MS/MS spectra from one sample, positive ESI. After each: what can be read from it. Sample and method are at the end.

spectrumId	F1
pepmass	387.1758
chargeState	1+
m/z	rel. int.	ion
70.0654	81	C4H8N+
72.0810	56	C4H10N+
81.0336	94	C5H5O+
84.0808	118	C5H10N+
86.0964	276	C5H12N+
89.0598	72	C4H9O2+
94.0651	45	C6H8N+
97.0282	64	C5H5O2+
110.0712	69
116.0704	40
133.0858	41	C6H13O3+
134.0963	38
148.1120	999	C10H14N+
149.1160	50
156.0768	193
158.0960	35
162.0914	37
164.1072	45	C10H14NO+
175.1230	192	C11H15N2+
176.1070	237	C11H14NO+
183.0990	41
188.0704	43	C11H10NO2+ (C6H17NO6 lost)
191.1177	46	C11H15N2O+ (C6H12O7 lost)
192.0653	74	C10H10NO3+ (C7H17NO5 lost)
197.1278	55	C10H17N2O2+ (C7H10O6 lost)
226.1222	47	C15H16NO+ (C2H11NO7 lost)
237.1230	38
243.1337	63	C11H19N2O4+ (C6H8O4 lost)
255.1343	42	C12H19N2O4+ (C5H8O4 lost)
261.0539	73
289.1540	39
300.0960	36
315.1334	374	C17H19N2O4+ (H8O4 lost)
316.1370	35
333.1441	162	C17H21N2O5+ (3 H2O lost)
351.1553	151	C17H23N2O6+ (2 H2O lost)
END
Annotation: Tentative composition C17H27N2O8+. Retention time: 44 s.

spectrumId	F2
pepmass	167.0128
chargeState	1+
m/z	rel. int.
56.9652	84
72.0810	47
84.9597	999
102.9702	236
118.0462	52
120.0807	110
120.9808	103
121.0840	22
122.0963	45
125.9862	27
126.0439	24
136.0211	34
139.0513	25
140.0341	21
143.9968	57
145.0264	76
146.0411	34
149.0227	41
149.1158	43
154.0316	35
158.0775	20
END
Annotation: Probably not a sample metabolite as such: calcium adduct ion, CaC5H7N2O2+. Retention time: 45 s.

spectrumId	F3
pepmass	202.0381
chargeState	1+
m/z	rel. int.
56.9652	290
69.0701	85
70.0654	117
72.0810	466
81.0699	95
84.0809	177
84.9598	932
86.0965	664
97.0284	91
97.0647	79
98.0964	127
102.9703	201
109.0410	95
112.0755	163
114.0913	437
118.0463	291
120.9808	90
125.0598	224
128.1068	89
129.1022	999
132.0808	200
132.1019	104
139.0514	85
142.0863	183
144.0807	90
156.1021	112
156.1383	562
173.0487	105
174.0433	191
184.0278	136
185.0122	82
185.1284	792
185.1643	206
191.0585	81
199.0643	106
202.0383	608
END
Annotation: Neutral losses: H2O to 184.0278, CO to 174.0433. Fragments with one fitting formula: 125.0598 C7H9O2+, 97.0647 C6H9O+, 97.0284 C5H5O2+, 70.0654 C4H8N+, 69.0701 C5H9+. Retention time: 45 s.

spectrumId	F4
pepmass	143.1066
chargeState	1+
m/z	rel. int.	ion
55.0547	97	C4H7+ (C4H8O2 lost)
56.9652	46
57.0703	76	C4H9+ (C4H6O2 lost)
67.0545	36
69.0338	62	C4H5O+ (C4H10O lost)
69.0702	26
71.0494	671	C4H7O+ (C4H8O lost)
73.0650	101	C4H9O+ (C4H6O lost)
79.0543	35
81.0700	46	C6H9+ (C2H6O2 lost)
83.0492	70	C5H7O+ (C3H8O lost)
83.0856	88	C6H11+ (C2H4O2 lost)
84.9597	999
85.0648	392	C5H9O+ (C3H6O lost)
97.0648	22
97.1011	159	C7H13+ (CH2O2 lost)
102.9702	151
107.0855	390	C8H11+ (2 H2O lost)
108.0888	22
120.9807	35
125.0960	273	C8H13O+ (H2O lost)
131.0598	77
143.1066	104	precursor
END
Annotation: Ion C8H15O2+, likely [M+H]+ of C8H14O2; structure open. Retention time: 46 s.

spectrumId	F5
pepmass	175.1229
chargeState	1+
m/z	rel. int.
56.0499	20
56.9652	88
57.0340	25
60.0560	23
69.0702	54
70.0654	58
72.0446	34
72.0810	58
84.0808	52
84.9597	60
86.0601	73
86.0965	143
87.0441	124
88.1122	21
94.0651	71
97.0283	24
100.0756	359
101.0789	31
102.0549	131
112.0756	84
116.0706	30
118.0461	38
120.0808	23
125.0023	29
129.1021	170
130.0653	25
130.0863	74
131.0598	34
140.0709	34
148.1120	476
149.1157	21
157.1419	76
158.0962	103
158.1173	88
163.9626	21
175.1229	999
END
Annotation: Ion formula C11H15N2+; adduct and structure open. A better scan would help confirm this. Retention time: 46 s.

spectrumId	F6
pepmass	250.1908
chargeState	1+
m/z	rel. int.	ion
56.9653	59
70.0654	217	C4H8N+ (C10H16N2O lost)
72.0810	171	C4H10N+ (C10H14N2O lost)
84.0809	201	C5H10N+ (C9H14N2O lost)
84.9599	47
86.0965	220	C5H12N+ (C9H12N2O lost)
89.1074	38	C4H13N2+ (C10H11NO lost)
95.0491	43	C6H7O+ (C8H17N3 lost)
100.0757	54	C5H10NO+ (C9H14N2 lost)
107.0490	75	C7H7O+ (C7H17N3 lost)
112.0757	153	C6H10NO+ (C8H14N2 lost)
114.0550	101
114.0914	60	C6H12NO+ (C8H12N2 lost)
120.0807	117	C8H10N+ (C6H14N2O lost)
121.0760	52	C7H9N2+ (C7H15NO lost)
123.0915	68	C7H11N2+ (C7H13NO lost)
128.1067	88	C7H14NO+ (C7H10N2 lost)
130.0860	64
134.0963	176	C9H12N+ (C5H12N2O lost)
137.0458	84
137.1074	62	C8H13N2+ (C6H11NO lost)
138.0526	139
139.0515	79
145.1335	112	C7H17N2O+ (C7H7N lost)
146.0600	42
154.0840	69
163.0390	174
186.1126	58
187.0279	40
205.0379	39
214.1062	40
232.1176	164
232.9283	66
233.1262	37
234.1122	45
250.1911	999	precursor
END
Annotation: Ion C14H24N3O+, likely [M+H]+ of C14H23N3O; structure open. Likely class: Carboxylic acids and derivatives. A better scan would help confirm this. Retention time: 46 s.
Chance of each structure for C14H23N3O [M+H]+: 2-amino-N-(5-aminopentyl)-3-phenylpropanamide, NCCCCCNC(=O)C(N)Cc1ccccc1 (in silico), p=18%; something else, p=82%

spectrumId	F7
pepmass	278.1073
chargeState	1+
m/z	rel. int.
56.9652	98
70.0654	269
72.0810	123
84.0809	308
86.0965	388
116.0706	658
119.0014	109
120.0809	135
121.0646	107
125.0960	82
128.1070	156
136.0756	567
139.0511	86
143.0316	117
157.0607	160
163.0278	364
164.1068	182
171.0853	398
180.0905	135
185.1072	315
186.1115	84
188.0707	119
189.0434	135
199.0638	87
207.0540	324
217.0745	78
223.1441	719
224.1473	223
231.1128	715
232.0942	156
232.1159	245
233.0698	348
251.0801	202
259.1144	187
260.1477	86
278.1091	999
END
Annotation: Fragments with one fitting formula: 136.0756 C8H10NO+, 128.1070 C7H14NO+, 125.0960 C8H13O+, 120.0809 C8H10N+, 116.0706 C5H10NO2+, 86.0965 C5H12N+, 84.0809 C5H10N+, 72.0810 C4H10N+, 70.0654 C4H8N+. Retention time: 48 s.

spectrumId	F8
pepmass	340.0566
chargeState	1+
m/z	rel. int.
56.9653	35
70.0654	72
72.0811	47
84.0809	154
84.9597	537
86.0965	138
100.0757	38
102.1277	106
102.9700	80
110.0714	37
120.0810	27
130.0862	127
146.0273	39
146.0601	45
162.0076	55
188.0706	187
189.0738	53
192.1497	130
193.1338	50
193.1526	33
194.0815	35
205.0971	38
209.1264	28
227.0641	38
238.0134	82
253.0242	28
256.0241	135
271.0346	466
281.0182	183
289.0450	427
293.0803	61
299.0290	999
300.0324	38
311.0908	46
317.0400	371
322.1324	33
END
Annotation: Fragments with one fitting formula: 130.0862 C6H12NO2+, 102.1277 C6H16N+, 86.0965 C5H12N+, 84.0809 C5H10N+, 70.0654 C4H8N+. Retention time: 48 s.

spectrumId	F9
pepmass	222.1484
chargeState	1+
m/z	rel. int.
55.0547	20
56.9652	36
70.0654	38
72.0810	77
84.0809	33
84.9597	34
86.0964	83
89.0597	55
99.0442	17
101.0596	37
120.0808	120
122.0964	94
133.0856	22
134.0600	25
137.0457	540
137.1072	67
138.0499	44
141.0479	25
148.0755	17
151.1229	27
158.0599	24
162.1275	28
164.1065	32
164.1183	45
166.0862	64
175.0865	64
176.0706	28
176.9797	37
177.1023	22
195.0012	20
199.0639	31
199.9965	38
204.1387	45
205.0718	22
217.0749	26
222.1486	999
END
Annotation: Tentative composition C13H20NO2+. Retention time: 49 s.

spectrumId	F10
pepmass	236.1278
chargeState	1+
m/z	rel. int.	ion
70.0644	38
72.0800	31
84.0797	151
86.0954	116
87.0668	33
91.0541	34
103.0390	26
105.0698	70	C8H9+ (C5H9NO3 lost)
119.0729	172	C8H9N+•
120.0809	78	C8H10N+ (C5H8O3 lost)
132.0807	66	C9H10N+ (C4H8O3 lost)
139.0512	70
148.1120	145	C10H14N+ (C3H4O3 lost)
158.0967	27
164.1070	27
166.0862	48	C9H12NO2+ (C4H6O lost)
169.9326	22
172.1121	103	C12H14N+ (CH2O2 + H2O lost)
175.1229	154
178.0860	34
182.1176	23
190.0863	86	C11H12NO2+ (C2H6O lost)
190.1225	999	C12H16NO+ (CH2O2 lost)
191.1266	58
213.9228	60
218.1038	41
220.1333	21
236.1291	208	precursor
END
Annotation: Ion C13H18NO3+, likely [M+H]+ of C13H17NO3; structure open. Retention time: 49 s.

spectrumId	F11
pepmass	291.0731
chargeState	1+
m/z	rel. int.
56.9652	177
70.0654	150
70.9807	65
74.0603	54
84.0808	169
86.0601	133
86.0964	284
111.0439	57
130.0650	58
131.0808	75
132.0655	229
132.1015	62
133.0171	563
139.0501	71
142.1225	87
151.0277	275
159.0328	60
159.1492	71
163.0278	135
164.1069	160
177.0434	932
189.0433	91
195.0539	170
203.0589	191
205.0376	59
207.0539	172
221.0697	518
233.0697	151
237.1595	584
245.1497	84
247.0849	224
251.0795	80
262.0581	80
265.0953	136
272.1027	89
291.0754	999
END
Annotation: Probably not a sample metabolite as such: calcium adduct ion, CaC10H19O7+. Retention time: 51 s.

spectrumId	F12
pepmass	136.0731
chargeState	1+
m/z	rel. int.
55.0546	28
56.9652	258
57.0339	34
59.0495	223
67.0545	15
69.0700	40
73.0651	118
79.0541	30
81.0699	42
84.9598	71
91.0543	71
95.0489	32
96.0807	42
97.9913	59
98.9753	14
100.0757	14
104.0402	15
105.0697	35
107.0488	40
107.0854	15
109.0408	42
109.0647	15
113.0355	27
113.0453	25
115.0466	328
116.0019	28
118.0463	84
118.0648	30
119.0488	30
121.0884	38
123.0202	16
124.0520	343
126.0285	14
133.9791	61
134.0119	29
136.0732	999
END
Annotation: Ion formula C6H11NNaO+; adduct and structure open. Another ion of the same compound would help confirm this. Retention time: 51 s.

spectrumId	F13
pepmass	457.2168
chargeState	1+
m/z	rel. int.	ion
86.0965	23
103.0389	23
133.0858	26
146.0599	148	C9H8NO+
159.0915	27
172.1333	34
188.0705	999	C11H10NO2+
189.0741	59
205.0972	379	C11H13N2O2+
206.1005	24
218.1386	29
253.1284	25
END
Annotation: Tentative composition C21H33N2O9+. A better scan would help confirm this. Retention time: 52 s.

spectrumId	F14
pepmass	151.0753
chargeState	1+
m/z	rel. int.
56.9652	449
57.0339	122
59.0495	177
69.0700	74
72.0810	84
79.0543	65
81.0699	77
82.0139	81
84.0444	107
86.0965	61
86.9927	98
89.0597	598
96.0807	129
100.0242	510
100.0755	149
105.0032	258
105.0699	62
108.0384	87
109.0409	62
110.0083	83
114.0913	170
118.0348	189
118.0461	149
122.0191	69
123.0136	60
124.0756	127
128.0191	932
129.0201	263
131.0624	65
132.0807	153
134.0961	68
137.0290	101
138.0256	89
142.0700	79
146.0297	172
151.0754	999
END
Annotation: Tentative composition C9H11O2+. Retention time: 52 s.

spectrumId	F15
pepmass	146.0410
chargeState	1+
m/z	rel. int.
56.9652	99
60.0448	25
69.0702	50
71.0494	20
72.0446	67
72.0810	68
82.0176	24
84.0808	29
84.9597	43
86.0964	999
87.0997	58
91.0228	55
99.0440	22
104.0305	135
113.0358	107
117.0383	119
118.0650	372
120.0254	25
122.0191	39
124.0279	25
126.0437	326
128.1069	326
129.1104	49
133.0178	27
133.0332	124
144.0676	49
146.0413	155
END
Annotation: Neutral losses: C2H2O to 104.0305. Retention time: 53 s.

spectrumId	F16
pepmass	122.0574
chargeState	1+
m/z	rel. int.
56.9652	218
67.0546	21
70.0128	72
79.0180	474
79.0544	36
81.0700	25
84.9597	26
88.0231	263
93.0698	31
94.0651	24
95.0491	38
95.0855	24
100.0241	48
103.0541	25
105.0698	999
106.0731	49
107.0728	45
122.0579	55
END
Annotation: Unknown. Retention time: 54 s.

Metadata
Species: Homo sapiens
Acquired on: Q Exactive
Study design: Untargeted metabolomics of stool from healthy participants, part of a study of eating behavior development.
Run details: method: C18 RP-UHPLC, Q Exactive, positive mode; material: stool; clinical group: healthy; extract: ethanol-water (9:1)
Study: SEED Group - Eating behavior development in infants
